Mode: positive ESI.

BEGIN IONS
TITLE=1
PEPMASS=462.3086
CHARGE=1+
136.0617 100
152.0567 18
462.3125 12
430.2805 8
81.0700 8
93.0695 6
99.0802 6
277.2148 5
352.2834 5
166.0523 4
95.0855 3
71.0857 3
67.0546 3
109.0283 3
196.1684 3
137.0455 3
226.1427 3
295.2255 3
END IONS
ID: Small ions: 136.0617 C5H6N5+, 99.0802 C6H11O+, 93.0695 C7H9+, 81.0700 C6H9+. Retention time: 283 s.

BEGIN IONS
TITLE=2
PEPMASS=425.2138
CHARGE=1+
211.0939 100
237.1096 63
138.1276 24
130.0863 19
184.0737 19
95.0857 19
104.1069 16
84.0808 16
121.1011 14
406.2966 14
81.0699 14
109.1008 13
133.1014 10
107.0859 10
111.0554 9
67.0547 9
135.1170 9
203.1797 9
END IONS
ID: Small ions: 138.1276 C9H16N+, 130.0863 C6H12NO2+, 104.1069 C5H14NO+, 95.0857 C7H11+, 84.0808 C5H10N+. Ranked ion formulas (unconfirmed): C18H29N6O6+ (92% of fragment height). Retention time: 283 s.

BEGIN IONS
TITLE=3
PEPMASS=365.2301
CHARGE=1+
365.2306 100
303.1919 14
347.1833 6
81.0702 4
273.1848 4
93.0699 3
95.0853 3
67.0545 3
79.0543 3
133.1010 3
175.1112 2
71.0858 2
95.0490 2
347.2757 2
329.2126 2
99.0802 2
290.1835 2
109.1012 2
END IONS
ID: Small ions: 95.0853 C7H11+, 93.0699 C7H9+, 81.0702 C6H9+, 79.0543 C6H7+, 67.0545 C5H7+. Retention time: 284 s.

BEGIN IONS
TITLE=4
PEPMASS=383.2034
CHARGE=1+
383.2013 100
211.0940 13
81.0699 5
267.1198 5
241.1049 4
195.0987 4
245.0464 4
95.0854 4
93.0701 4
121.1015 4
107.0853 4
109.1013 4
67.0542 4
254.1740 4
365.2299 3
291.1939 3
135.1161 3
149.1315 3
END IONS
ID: Small ions: 121.1015 C9H13+, 107.0853 C8H11+, 95.0854 C7H11+, 93.0701 C7H9+, 81.0699 C6H9+. Ranked ion formulas (unconfirmed): C18H32NaO7+ (69% of fragment height). Retention time: 284 s.

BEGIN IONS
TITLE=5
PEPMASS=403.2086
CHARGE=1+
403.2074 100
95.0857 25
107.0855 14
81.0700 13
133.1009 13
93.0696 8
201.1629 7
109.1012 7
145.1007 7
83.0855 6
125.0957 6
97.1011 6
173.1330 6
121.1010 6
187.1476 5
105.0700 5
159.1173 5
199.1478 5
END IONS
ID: Small ions: 133.1009 C10H13+, 107.0855 C8H11+, 95.0857 C7H11+, 93.0696 C7H9+, 81.0700 C6H9+. Retention time: 285 s.

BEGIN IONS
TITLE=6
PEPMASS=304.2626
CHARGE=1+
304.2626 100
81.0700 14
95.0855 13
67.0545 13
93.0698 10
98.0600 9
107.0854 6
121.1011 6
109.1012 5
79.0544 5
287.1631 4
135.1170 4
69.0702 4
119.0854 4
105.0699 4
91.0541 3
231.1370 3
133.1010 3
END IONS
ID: Assigned ions: 95.0855 C7H11+, 81.0700 C6H9+, 67.0545 C5H7+. Best ion formula, uncertain: C20H34NO+. Confidence 0.78. Retention time: 285 s.

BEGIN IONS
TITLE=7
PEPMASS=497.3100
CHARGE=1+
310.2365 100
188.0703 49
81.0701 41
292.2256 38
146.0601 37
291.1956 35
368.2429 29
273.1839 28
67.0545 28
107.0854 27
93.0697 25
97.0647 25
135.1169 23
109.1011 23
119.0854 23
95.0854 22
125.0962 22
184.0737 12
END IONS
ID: Best ion formula, uncertain: C27H45O8+. This ion alone may not settle the call. Confidence 0.58. Retention time: 286 s.

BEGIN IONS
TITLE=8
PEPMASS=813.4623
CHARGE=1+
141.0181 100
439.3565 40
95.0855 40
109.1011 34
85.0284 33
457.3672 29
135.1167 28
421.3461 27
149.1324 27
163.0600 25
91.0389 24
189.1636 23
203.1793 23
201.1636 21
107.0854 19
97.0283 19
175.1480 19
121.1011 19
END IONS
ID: Main product ions: 439.3565 C30H47O2+, 141.0181 C6H5O4+, 109.1011 C8H13+, 95.0855 C7H11+. Tentatively Kudzusaponin SA1, CC1(C)CC2C3=CCC4C5(C)CCC(OC6OC(C(=O)O)C(O)C(O)C6OC6OC(CO)C(O)C(O)C6O)C(C)(CO)C5CCC4(C)C3(C)CCC2(C)C(O)C1O or a related isomer (C42H68O15, [M+H]+). Confidence 0.52. Retention time: 286 s.
Structure candidates for C42H68O15 [M+H]+, most likely first: Kudzusaponin SA1, CC1(C)CC2C3=CCC4C5(C)CCC(OC6OC(C(=O)O)C(O)C(O)C6OC6OC(CO)C(O)C(O)C6O)C(C)(CO)C5CCC4(C)C3(C)CCC2(C)C(O)C1O 0.09 | CC1(CO)CCC2(CO)C(O)CC3(C)C(=CCC4C5(C)CCC(OC6OC(C(=O)O)C(O)C(OC7OC(CO)C(O)C(O)C7O)C6O)C(C)(C)C5CCC43C)C2C1 0.05 | none of these 0.86

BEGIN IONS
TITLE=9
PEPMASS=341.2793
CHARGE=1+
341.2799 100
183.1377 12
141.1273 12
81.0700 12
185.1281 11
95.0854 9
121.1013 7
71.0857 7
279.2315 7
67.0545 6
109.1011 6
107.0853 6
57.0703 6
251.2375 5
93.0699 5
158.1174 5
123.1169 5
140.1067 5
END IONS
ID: Best ion formula, uncertain: C19H37N2O3+. A better scan would help confirm this. Confidence 0.85. Retention time: 287 s.

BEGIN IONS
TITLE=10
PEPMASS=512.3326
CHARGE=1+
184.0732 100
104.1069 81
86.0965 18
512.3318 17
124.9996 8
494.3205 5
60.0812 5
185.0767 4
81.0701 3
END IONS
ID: Fragments: 184.0732 C5H15NO4P+, 124.9996 C2H6O4P+, 104.1069 C5H14NO+, 86.0965 C5H12N+, 60.0812 C3H10N+. A weak lead: LPC 16:0;O, C24H50NO8P, [M+H]+. Confidence 0.99. Retention time: 287 s.

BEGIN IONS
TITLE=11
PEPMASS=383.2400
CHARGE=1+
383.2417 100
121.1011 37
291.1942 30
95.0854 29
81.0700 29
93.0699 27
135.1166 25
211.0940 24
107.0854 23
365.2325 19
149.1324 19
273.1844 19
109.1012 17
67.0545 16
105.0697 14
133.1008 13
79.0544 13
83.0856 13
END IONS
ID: Small ions: 135.1166 C10H15+, 121.1011 C9H13+, 95.0854 C7H11+, 93.0699 C7H9+, 81.0700 C6H9+. Retention time: 287 s.

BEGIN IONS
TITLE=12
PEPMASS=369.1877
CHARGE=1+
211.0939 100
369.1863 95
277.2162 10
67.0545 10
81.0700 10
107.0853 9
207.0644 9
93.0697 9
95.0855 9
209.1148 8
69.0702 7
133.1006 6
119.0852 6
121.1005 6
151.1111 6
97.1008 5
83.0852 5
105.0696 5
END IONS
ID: Best ion formula, uncertain: C17H30NaO7+. The call may need more than this one scan. Confidence 0.55. Retention time: 287 s.

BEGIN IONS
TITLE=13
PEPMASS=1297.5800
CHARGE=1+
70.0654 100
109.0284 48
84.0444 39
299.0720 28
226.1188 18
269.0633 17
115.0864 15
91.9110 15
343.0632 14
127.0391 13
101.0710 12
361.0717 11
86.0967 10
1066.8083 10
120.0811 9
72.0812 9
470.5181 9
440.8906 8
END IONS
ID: Small ions: 127.0391 C6H7O3+, 115.0864 C5H11N2O+, 109.0284 C6H5O2+, 84.0444 C4H6NO+, 70.0654 C4H8N+. Retention time: 288 s.

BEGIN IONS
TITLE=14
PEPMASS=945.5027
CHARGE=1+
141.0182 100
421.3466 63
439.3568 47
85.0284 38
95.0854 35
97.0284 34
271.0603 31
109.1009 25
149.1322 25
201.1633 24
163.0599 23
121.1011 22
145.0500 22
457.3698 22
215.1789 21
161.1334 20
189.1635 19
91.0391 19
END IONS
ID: Small ions: 141.0182 C6H5O4+, 109.1009 C8H13+, 97.0284 C5H5O2+, 95.0854 C7H11+, 85.0284 C4H5O2+. Retention time: 288 s.

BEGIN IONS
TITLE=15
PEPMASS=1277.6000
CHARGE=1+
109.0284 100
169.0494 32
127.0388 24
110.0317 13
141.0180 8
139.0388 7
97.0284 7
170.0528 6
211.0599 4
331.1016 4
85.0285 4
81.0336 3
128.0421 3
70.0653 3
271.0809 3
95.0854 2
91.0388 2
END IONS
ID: Best ion formula, uncertain: C61H95O28+. The selected precursor is its M+2 isotope peak. Confidence 0.87. Retention time: 288 s.

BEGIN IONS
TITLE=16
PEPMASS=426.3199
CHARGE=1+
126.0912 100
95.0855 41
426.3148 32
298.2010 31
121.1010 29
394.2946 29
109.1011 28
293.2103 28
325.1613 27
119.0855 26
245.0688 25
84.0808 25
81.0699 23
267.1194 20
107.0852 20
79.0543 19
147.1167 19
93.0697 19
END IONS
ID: Mass differences fit CH4O to 394.2946. Peaks explained: 394.2946 C23H40NO4+, 298.2010 C16H28NO4+, 126.0912 C7H12NO+, 121.1010 C9H13+, 109.1011 C8H13+, 95.0855 C7H11+. Best ion formula, uncertain: C24H44NO5+. Confidence 0.55. Retention time: 288 s.

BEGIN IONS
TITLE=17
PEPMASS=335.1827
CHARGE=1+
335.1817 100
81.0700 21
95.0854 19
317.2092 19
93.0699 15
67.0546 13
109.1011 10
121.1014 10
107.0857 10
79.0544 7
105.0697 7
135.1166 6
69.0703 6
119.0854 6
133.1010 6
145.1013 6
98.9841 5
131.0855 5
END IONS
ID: Fragments: 95.0854 C7H11+, 93.0699 C7H9+, 81.0700 C6H9+. Best ion formula, uncertain: C17H28NaO5+. Confidence 0.59. Retention time: 289 s.

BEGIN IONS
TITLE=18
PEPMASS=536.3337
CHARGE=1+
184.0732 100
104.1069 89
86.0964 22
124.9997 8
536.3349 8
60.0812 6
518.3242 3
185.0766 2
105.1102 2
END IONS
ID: Assigned ions: 184.0732 C5H15NO4P+, 104.1069 C5H14NO+. A weak lead: LPC 18:2;O, C26H50NO8P, [M+H]+. Confidence 0.95. Retention time: 289 s.

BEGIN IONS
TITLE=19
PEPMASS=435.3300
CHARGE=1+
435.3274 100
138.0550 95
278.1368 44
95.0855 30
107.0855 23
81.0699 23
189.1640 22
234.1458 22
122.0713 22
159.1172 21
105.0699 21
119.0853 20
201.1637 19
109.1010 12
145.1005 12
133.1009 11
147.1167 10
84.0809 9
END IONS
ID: Small ions: 138.0550 C7H8NO2+, 122.0713 C6H8N3+, 107.0855 C8H11+, 95.0855 C7H11+, 81.0699 C6H9+. Retention time: 291 s.

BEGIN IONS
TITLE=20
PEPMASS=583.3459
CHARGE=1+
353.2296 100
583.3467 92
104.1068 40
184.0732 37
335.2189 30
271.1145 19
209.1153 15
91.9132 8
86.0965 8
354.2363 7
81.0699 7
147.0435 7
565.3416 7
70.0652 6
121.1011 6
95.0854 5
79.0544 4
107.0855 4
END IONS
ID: Small ions: 121.1011 C9H13+, 104.1068 C5H14NO+, 86.0965 C5H12N+, 81.0699 C6H9+, 70.0652 C4H8N+. Retention time: 292 s.

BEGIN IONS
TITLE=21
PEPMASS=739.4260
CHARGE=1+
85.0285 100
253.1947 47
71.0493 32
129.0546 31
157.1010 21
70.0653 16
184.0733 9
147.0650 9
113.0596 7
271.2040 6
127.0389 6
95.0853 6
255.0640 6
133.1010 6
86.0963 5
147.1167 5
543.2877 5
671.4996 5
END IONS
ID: Small ions: 157.1010 C12H13+, 129.0546 C6H9O3+, 85.0285 C4H5O2+, 71.0493 C4H7O+, 70.0653 C4H8N+. Retention time: 292 s.

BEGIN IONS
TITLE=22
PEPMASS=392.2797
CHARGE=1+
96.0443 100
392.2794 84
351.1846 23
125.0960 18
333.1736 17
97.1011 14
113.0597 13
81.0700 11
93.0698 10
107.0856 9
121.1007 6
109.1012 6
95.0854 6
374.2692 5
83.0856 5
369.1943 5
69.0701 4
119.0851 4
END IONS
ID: Best ion formula, uncertain: C23H38NO4+. A better scan would help confirm this. Confidence 0.84. Retention time: 293 s.

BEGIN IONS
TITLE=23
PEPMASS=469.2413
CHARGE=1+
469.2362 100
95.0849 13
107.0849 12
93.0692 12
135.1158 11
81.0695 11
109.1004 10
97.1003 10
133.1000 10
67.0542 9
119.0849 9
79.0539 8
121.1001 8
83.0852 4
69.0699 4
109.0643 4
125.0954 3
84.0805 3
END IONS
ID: Small ions: 119.0849 C9H11+, 107.0849 C8H11+, 93.0692 C7H9+, 81.0695 C6H9+, 67.0542 C5H7+. Retention time: 293 s.

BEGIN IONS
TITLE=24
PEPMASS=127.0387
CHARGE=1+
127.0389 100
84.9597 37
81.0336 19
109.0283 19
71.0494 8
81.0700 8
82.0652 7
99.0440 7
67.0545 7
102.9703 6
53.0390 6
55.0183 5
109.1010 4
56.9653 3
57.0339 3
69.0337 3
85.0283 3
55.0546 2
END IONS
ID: Mass differences fit H2O to 109.0283, CO to 99.0440, CH2O2 to 81.0336, C2H2O3 to 53.0390. Ion formula C6H7O3+; adduct and structure open. A better scan would help confirm this. Confidence 0.98. Retention time: 293 s.

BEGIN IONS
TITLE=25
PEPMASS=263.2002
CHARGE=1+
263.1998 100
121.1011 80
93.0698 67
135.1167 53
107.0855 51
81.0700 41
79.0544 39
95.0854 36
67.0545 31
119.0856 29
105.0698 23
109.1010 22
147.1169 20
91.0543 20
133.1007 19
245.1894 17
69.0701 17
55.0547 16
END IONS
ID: Mass differences fit H2O to 245.1894. Fragments: 135.1167 C10H15+, 121.1011 C9H13+, 107.0855 C8H11+, 93.0698 C7H9+, 81.0700 C6H9+, 79.0544 C6H7+. A weak lead: FA 17:3;O, C17H28O3, [M+H-H2O]+. Confidence 0.56. Retention time: 294 s.

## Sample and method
Source given for the study: C57BL/6N
Mass spectrometer: Q Exactive
Latitude and longitude as deposited: 42.06 N, 87.67 W
Time: pre sleep deprivation
Method: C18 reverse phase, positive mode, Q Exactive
Extract: methanol-water (1:1)
Material: control food
Title: ONR Primary - Stool
